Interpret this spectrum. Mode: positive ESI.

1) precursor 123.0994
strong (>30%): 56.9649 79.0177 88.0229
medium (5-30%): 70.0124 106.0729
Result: Tentative composition C8H12N+. The selected precursor is its M+1 isotope peak. It comes off at 2.8 min.

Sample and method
Organism or sample type: Nicotiana benthamiana
Mass spectrometer: Q Exactive
Preparation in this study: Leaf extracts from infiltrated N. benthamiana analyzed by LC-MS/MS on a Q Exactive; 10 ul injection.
Sample metadata: genotype: expressing PmOMT4; material: leaf; treatment: no labeled substrate
Data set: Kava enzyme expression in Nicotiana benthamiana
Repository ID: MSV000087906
